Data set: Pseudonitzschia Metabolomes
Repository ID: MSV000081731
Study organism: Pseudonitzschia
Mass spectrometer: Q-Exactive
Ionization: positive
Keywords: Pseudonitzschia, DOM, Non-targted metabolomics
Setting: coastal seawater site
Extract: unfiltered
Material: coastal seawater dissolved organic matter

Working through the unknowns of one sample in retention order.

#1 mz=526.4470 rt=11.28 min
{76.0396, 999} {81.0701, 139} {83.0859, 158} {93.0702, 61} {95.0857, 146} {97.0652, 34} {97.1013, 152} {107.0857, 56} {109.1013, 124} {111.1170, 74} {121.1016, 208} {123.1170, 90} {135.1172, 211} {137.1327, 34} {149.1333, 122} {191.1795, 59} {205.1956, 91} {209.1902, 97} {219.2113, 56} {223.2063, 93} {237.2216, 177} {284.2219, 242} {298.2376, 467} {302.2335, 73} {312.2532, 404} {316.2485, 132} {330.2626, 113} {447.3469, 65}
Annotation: Fragments with one fitting formula: 149.1333 C11H17+, 135.1172 C10H15+, 123.1170 C9H15+, 121.1016 C9H13+, 111.1170 C8H15+, 109.1013 C8H13+, 107.0857 C8H11+, 97.1013 C7H13+, 95.0857 C7H11+, 93.0702 C7H9+, 83.0859 C6H11+, 81.0701 C6H9+, 76.0396 C2H6NO2+.

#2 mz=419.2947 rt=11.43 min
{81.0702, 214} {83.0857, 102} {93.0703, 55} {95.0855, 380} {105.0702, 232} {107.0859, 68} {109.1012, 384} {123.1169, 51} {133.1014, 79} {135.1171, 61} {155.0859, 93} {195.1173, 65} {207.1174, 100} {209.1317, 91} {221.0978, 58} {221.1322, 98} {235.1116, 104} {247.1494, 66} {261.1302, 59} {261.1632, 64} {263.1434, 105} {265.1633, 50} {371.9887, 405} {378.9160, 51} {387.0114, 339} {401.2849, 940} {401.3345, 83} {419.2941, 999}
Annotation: Fragments with one fitting formula: 155.0859 C12H11+, 135.1171 C10H15+, 133.1014 C10H13+, 123.1169 C9H15+, 109.1012 C8H13+, 107.0859 C8H11+, 105.0702 C8H9+, 95.0855 C7H11+, 93.0703 C7H9+, 83.0857 C6H11+, 81.0702 C6H9+.

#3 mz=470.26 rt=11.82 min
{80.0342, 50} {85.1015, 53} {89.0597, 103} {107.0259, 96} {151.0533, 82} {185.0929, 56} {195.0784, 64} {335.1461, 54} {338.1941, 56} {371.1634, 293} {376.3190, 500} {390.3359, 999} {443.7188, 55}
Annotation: Fragments with one fitting formula: 89.0597 C4H9O2+, 85.1015 C6H13+.

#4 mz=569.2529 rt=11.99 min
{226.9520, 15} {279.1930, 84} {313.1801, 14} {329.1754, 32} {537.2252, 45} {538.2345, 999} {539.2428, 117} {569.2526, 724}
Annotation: No confident match or formula.

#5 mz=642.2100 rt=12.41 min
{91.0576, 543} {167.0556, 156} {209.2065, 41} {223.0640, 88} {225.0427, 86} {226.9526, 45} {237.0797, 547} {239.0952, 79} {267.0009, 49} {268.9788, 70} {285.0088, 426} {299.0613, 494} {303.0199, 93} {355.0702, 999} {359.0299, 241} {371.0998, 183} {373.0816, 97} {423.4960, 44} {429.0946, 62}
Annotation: Likely siloxane background ion. Confidence 0.95.

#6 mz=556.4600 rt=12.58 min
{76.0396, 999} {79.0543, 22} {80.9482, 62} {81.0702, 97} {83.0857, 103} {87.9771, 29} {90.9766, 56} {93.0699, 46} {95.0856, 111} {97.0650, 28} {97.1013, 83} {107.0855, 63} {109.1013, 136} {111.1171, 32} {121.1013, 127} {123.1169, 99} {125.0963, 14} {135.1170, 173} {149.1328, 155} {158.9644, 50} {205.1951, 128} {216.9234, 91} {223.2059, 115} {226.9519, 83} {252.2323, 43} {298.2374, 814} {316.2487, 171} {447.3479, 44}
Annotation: Fragments with one fitting formula: 149.1328 C11H17+, 135.1170 C10H15+, 123.1169 C9H15+, 121.1013 C9H13+, 109.1013 C8H13+, 107.0855 C8H11+, 97.1013 C7H13+, 95.0856 C7H11+, 83.0857 C6H11+, 81.0702 C6H9+, 76.0396 C2H6NO2+.

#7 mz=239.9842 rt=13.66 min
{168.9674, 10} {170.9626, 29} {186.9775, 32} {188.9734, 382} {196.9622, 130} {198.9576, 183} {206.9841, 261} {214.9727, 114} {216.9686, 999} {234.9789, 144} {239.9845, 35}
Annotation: Likely inorganic or metal-containing ion. Confidence 0.80.

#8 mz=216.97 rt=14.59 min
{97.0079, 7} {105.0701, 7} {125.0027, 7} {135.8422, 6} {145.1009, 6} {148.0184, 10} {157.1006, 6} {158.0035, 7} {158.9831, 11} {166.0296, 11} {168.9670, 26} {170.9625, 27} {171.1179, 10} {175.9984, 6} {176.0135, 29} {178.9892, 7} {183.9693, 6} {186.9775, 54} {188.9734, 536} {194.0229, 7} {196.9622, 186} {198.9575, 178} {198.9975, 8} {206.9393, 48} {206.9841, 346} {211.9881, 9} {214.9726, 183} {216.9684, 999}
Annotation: Likely inorganic or metal-containing ion. Confidence 0.80.

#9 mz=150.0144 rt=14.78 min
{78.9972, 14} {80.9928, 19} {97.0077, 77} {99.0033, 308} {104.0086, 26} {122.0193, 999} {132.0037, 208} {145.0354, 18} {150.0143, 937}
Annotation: No annotation.
